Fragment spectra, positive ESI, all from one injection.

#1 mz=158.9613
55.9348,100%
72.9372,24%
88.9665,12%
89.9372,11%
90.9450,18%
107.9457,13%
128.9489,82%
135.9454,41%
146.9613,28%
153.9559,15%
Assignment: Reads as inorganic or metal-containing ion. Elutes at 195 s.

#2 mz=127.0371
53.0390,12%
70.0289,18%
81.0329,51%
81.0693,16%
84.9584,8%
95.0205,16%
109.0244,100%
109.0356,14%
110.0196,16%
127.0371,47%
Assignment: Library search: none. No formula scored well. Low-mass fragments fit 81.0329 C5H5O+. Elutes at 195 s.

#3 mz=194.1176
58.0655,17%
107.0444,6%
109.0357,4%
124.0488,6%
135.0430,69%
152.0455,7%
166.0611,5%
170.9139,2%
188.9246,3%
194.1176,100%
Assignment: Best ion formula, uncertain: C11H16NO2+. Another ion of the same compound would help confirm this. Elutes at 195 s.
Assigned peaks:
58.0655 = C3H8N+
135.0430 = C8H7O2+ loss of C3H9N
194.1176 = C11H16NO2+ (precursor)

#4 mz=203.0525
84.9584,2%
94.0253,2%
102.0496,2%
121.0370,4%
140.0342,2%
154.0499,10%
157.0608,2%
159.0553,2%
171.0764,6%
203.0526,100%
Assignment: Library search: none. No formula scored well. Elutes at 196 s.

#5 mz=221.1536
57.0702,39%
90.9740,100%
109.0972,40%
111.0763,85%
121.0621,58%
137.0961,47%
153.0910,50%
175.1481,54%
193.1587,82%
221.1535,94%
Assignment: Likely formula C14H20O2 ([M+H]+, ion C14H21O2+). Elutes at 197 s.
Assigned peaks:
57.0702 = C4H9+
137.0961 = C9H13O+ loss of C5H8O
153.0910 = C9H13O2+ loss of C5H8
175.1481 = C13H19+ loss of CH2O2
193.1587 = C13H21O+ loss of CO
221.1535 = C14H21O2+ (precursor)
Structure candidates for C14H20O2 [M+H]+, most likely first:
22% 2,6-Di-tert-butyl-1,4-benzoquinone, CC(C)(C)C1=CC(=O)C=C(C(C)(C)C)C1=O
7% 3,5-Di-tert-butyl-o-benzoquinone, CC(C)(C)C1=CC(=O)C(=O)C(C(C)(C)C)=C1
5% CC(C)(C)C1=CC(=O)C(C(C)(C)C)=CC1=O
66% something else

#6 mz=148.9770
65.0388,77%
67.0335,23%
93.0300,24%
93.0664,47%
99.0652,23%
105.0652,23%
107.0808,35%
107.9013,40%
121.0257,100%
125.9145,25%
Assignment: Reads as iron adduct ion (FeC2H7NO3+). A better scan would help confirm this. Elutes at 197 s.

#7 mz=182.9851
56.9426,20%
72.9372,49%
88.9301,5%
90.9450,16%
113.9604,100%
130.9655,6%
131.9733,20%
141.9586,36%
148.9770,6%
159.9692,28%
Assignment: Reads as inorganic or metal-containing ion. Elutes at 197 s.

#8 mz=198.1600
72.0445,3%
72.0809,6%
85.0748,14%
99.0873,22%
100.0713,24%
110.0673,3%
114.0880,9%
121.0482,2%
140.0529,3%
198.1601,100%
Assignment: Best ion formula, uncertain: C10H20N3O+. Another ion of the same compound would help confirm this. Elutes at 197 s.

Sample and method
Source: Caenorhabditis elegans
MS platform: Q Exactive HF
Method: positive ion mode
Material: worm body (endo-metabolome)
Genotype: cest-33 mutant
Study: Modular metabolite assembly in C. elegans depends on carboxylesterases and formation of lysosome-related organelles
